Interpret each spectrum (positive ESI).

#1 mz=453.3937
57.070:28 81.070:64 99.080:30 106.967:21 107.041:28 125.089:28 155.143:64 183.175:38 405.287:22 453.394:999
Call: Ion formula probably C28H53O4+. Confidence 0.86. Eluted at 1078 s. Energy setting: 23.
Ranked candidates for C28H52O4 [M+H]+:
0.20 didecyl cyclohexane-1,2-dicarboxylate, CCCCCCCCCCOC(=O)C1CCCCC1C(=O)OCCCCCCCCCC
0.11 bis(8-methylnonyl) cyclohexane-1,2-dicarboxylate, CC(C)CCCCCCCOC(=O)C1CCCCC1C(=O)OCCCCCCCC(C)C
0.09 CCCCCCCCOC(=O)C1CCCCC1C(=O)OCCCCCCCCCC(C)C
0.09 CC(C)CCCCCCCCCOC(=O)C1CCCCC1C(=O)OCCCCCC(C)C
0.07 CC(C)CCCCCCCCCCOC(=O)C1CCCCC1C(=O)OCCCCC(C)C
0.44 other
Peak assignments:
453.394 = C28H53O4+ (precursor)
183.175 = C12H23O+
155.143 = C10H19O+
99.080 = C6H11O+
81.070 = C6H9+
57.070 = C4H9+

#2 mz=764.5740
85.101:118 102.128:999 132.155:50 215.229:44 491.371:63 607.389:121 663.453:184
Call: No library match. No confident formula. Eluted at 1080 s. Energy setting: 23.

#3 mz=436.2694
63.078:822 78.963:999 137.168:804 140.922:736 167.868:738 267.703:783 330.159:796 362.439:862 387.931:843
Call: Ion formula probably C24H38NO6+. This scan alone may not settle the call. Some main peaks are unassigned, so the spectrum may be mixed. Eluted at 1081 s. Energy setting: 23.

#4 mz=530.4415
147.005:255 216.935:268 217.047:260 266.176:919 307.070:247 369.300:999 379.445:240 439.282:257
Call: Ion formula probably C30H60NO6+. Confidence 0.82. Eluted at 1081 s. Energy setting: 23.
Peak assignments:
369.300 = C22H41O4+
266.176 = C15H24NO3+

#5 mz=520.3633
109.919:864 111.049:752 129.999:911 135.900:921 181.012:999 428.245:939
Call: Ion formula probably C30H50NO6+. This scan alone may not settle the call. Some main peaks are unassigned, so the spectrum may be mixed. Eluted at 1081 s. Energy setting: 23.

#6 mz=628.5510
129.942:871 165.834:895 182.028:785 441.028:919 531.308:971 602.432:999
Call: Ion formula probably C37H74NO6+. This scan alone may not settle the call. Some main peaks are unassigned, so the spectrum may be mixed. Eluted at 1081 s. Energy setting: 23.

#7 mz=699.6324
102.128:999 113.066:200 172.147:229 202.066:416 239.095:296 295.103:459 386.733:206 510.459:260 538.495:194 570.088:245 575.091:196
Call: Composition C42H84NO6+; not identified further. The selected precursor is its M+1 isotope peak. Eluted at 1081 s. Energy setting: 23.

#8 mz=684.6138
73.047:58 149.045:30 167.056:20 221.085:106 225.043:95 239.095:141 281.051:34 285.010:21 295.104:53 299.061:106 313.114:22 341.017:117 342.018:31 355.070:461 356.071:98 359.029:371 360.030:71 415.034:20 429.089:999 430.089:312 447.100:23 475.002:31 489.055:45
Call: Reads as siloxane background ion. Confidence 0.95. The spectrum may be mixed. Eluted at 1082 s. Energy setting: 23.

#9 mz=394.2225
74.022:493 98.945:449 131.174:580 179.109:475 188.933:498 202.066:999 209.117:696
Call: Ion formula probably C21H32NO6+. Eluted at 1082 s. Energy setting: 23.

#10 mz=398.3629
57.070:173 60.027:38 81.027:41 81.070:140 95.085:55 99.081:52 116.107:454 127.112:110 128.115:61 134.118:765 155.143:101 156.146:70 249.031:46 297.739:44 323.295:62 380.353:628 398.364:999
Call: A weak lead: FA 18:1 amide of diisopropanolamine, C24H47NO3, [M+H]+. Confidence 0.60. The spectrum may be mixed. Eluted at 1083 s. Energy setting: 23.
Peak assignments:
398.364 = C24H48NO3+ (precursor)
380.353 = C24H46NO2+ (H2O lost)
323.295 = C21H39O2+ (C3H9NO lost)
155.143 = C10H19O+
134.118 = C6H16NO2+
127.112 = C8H15O+
116.107 = C6H14NO+
99.081 = C6H11O+
95.085 = C7H11+
81.070 = C6H9+
57.070 = C4H9+

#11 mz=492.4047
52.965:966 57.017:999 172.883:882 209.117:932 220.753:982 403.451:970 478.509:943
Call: Ion formula probably C30H54NO4+. This scan alone may not settle the call. Some main peaks are unassigned, so the spectrum may be mixed. Eluted at 1083 s. Energy setting: 23.

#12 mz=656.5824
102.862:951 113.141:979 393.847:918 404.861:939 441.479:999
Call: Ion formula probably C39H78NO6+. Some main peaks are unassigned, so the spectrum may be mixed. Eluted at 1083 s. Energy setting: 23.

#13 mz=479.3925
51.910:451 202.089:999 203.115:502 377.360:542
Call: Ion formula probably C29H52NO4+. The selected precursor is its M+1 isotope peak. The spectrum may be mixed. Eluted at 1084 s. Energy setting: 23.

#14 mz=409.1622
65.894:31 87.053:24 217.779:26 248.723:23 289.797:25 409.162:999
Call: Ion formula probably C22H26NaO6+. Another ion of the same compound would help confirm this. Eluted at 1084 s. Energy setting: 23.

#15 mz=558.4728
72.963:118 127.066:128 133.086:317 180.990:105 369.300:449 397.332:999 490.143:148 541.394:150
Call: Ion formula probably C32H64NO6+. Eluted at 1084 s. Energy setting: 23.
Peak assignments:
397.332 = C24H45O4+
369.300 = C22H41O4+

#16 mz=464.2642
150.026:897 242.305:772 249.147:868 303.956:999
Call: Ion formula probably C25H38NO7+. Some main peaks are unassigned, so the spectrum may be mixed. Eluted at 1085 s. Energy setting: 23.

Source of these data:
Organism: Homo sapiens
Acquired on: Thermo Orbitrap Exploris 240
Run details: treatment: mock infection; strain: HFF-hTERT fibroblasts; material: cultured fibroblast cells; time: 48 hours post infection; infection status: Uninfected
Project: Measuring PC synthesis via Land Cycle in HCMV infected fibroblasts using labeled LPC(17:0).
